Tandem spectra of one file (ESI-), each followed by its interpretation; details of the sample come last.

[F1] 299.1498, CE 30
299.1492 (64, precursor), 217.0031 (60), 87.0087 (65, C3H3O3-), 68.0110 (27), 59.0138 (100, C2H3O2-), 57.0346 (42, C3H5O-)
Assignment: The ion is C15H23O6-. A better scan would help confirm this. (p = 0.95) The spectrum may be mixed. RT = 16.1 min

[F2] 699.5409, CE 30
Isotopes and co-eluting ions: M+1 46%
421.1875 (6), 255.2325 (100, C16H31O2-), 163.0614 (11, C6H11O5-), 161.9388 (6), 122.0678 (5), 100.9343 (6), 81.0186 (6, CH5O4-)
Assignment: Ion formula probably C40H75O9-. A better scan would help confirm this. (p = 0.82). RT = 16.1 min

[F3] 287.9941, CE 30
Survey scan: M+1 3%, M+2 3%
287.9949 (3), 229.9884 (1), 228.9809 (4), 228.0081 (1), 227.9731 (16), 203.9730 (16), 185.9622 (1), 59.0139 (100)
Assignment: Ranked ion formulas (unconfirmed): C8H8N3O5P2- (96% of fragment height). The first would be C8H9N3O5P2 as [M-H]-. If C8H8N3O5P2-: main product ions: 227.9731 C6H4N3O3P2-, 203.9730 C4H4N3O3P2-, 59.0139 C2H3O2-. Neutral losses: C2H4O2 to 227.9731. RT = 16.1 min

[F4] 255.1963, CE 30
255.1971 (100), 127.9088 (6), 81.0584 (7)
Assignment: Ion formula probably C15H27O3-. A better scan would help confirm this. The spectrum may be mixed. RT = 16.1 min

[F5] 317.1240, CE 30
257.1396 (19), 257.1035 (25, C12H17O6- loss of C2H4O2), 127.0413 (13), 99.0454 (56, C5H7O2-), 87.0448 (17, C4H7O2-), 87.0087 (31, C3H3O3-), 59.0137 (100, C2H3O2-), 57.0345 (17, C3H5O-)
Assignment: Ion formula probably C14H21O8-. (p = 0.57) The spectrum may be mixed. RT = 16.1 min

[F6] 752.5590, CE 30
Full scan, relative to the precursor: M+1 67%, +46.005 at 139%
752.5576 (12, precursor), 378.3486 (7), 305.2483 (100, C20H33O2-), 241.8959 (7), 221.9321 (7), 103.9109 (7)
Assignment: Likely formula C43H80NO7P ([M-H]-, ion C43H79NO7P-). Likely class: Glycerophospholipids. (p = 0.79). RT = 16.1 min

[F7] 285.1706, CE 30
285.1740 (32, precursor), 267.1965 (47), 121.0301 (27, C7H5O2- loss of C8H20O3), 87.0085 (48, C3H3O3- loss of C12H22O2), 74.8741 (23), 59.0139 (100, C2H3O2-)
Assignment: Ion formula probably C15H25O5-. (p = 0.72) The spectrum may be mixed. RT = 16.1 min

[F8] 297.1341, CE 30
172.1012 (100), 75.0087 (81, C2H3O3-), 64.0328 (89, C5H4-•)
Assignment: Ion formula probably C15H21O6-. A better scan would help confirm this. (p = 0.83) The spectrum may be mixed. RT = 16.1 min

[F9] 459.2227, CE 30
445.0409 (24), 316.1445 (23), 270.0584 (23), 113.0612 (36, C6H9O2-), 59.0138 (100, C2H3O2-)
Assignment: Ion formula probably C22H35O10-. A better scan would help confirm this. (p = 0.84) The spectrum may be mixed. RT = 16.1 min

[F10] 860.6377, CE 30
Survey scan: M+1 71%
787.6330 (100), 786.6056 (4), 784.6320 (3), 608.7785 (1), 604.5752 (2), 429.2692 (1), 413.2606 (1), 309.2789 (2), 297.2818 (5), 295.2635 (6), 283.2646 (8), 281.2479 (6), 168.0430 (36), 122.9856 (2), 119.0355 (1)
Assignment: Likely formula C45H88NO8P ([M+CH3COO]-, ion C47H91NO10P-). RT = 16.1 min

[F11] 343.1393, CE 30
72.9577 (30), 59.0139 (100, C2H3O2-), 57.0343 (32, C3H5O-)
Assignment: Ion formula probably C16H23O8-. (p = 0.89) The spectrum may be mixed. RT = 16.1 min

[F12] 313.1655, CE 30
313.1653 (54, precursor), 160.9864 (24), 91.0218 (41), 87.0088 (35, C3H3O3-), 59.0139 (100, C2H3O2-)
Assignment: Ion formula probably C16H25O6-. (p = 0.67) The spectrum may be mixed. RT = 16.1 min

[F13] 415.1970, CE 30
143.0715 (33, C7H11O3-), 87.0087 (41, C3H3O3-), 59.0139 (100, C2H3O2-)
Assignment: Ion formula probably C20H31O9-. (p = 0.71) The spectrum may be mixed. RT = 16.1 min

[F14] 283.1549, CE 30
283.1559 (100, precursor), 239.2028 (54), 201.0251 (67), 99.0447 (59, C5H7O2- loss of C10H16O3), 59.0136 (87, C2H3O2-), 57.0344 (64, C3H5O-)
Assignment: The ion is C15H23O5-. A better scan would help confirm this. (p = 0.97) The spectrum may be mixed. RT = 16.1 min

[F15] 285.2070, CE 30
285.2072 (64, precursor), 267.1973 (27, C16H27O3- loss of H2O), 152.0134 (20), 59.0138 (100, C2H3O2-)
Assignment: Likely formula C16H30O4 ([M-H]-, ion C16H29O4-). (p = 0.74) The spectrum may be mixed. RT = 16.1 min

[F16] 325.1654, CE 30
281.2127 (85), 99.0454 (78, C5H7O2-), 87.0081 (100, C3H3O3-)
Assignment: Ion formula probably C17H25O6-. (p = 0.86) The spectrum may be mixed. RT = 16.1 min

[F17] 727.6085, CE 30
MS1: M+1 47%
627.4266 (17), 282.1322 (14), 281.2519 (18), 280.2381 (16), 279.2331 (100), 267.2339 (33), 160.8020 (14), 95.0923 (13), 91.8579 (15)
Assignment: Ion formula probably C43H83O8-. Another ion of the same compound would help confirm this. RT = 16.1 min

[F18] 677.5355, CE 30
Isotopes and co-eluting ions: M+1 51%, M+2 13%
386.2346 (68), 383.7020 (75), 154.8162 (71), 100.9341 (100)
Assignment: Reads as inorganic or metal-containing ion. (p = 0.65). RT = 16.1 min

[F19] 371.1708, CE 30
87.0090 (37, C3H3O3-), 59.0140 (100, C2H3O2-), 51.8933 (23)
Assignment: Ion formula probably C18H27O8-. (p = 0.90) The spectrum may be mixed. RT = 16.1 min

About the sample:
Sample origin: Caenorhabditis elegans
MS platform: Thermo Orbitrap ID-X Tribrid
Study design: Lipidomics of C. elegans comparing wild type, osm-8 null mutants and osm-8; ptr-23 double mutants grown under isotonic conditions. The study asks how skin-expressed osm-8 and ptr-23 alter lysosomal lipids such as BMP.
Material: whole worms (day 1 adults)
Medium: NGM plates with OP50, 51 mM NaCl
Genotype: osm-8(dr170) mutant
Method: negative mode lipidomics, C18
Time: day 1 adult
Dataset: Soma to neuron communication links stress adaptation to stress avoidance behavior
